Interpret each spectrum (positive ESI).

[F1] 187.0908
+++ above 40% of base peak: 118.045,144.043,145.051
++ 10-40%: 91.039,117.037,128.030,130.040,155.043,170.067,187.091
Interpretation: Unassigned. Elutes at 0.3 min.

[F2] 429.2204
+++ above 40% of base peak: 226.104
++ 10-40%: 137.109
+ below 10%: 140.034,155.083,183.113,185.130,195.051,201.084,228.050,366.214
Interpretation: Fragments with one fitting formula: 140.034 C6H6NO3+. Elutes at 1.4 min.

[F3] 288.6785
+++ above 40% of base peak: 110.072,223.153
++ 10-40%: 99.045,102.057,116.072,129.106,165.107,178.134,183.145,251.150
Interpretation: Unknown. Elutes at 3.6 min.

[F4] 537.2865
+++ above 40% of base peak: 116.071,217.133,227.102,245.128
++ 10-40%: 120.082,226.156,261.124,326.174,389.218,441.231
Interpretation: Fragments with one fitting formula: 120.082 C8H10N+, 116.071 C5H10NO2+. Often a marker: 120.082 (phenylalanine immonium); isomers are possible. Elutes at 3.7 min.

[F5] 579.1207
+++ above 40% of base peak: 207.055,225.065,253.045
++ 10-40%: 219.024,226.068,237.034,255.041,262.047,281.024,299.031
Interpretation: Tentative composition C27H23N4O9S+. Elutes at 4.8 min.

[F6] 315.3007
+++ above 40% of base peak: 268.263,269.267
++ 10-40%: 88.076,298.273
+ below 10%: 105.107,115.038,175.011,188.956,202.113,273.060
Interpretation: Losses from the precursor: NH3 to 298.273. Likely formula C18H38N2O2 ([M+H]+, ion C18H39N2O2+). Elutes at 5.9 min.

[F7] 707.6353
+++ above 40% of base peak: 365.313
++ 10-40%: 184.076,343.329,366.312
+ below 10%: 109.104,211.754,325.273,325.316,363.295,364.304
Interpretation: No confident match or formula. Elutes at 6.6 min.

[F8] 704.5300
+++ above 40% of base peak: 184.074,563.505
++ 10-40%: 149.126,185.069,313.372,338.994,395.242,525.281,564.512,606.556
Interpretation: Losses from the precursor: H3PO4 to 606.556. Elutes at 6.8 min.

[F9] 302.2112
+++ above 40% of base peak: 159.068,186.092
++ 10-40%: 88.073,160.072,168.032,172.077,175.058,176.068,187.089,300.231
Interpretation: Likely formula C19H27NO2 ([M+H]+, ion C19H28NO2+). Elutes at 7.2 min.

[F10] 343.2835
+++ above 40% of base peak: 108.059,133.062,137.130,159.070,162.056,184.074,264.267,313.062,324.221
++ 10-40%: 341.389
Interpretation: Unassigned. Elutes at 7.9 min.

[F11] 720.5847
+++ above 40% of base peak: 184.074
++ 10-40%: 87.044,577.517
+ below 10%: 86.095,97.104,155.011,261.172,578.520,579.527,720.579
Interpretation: Fragments with one fitting formula: 87.044 C4H7O2+, 86.095 C5H12N+. Elutes at 10.1 min.

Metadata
Study organism: Homo sapiens
Acquired on: maXis
Preparation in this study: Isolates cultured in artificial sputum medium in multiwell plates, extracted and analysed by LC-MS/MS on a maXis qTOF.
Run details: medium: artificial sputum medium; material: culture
Data set: CF Strains ASM Media
MassIVE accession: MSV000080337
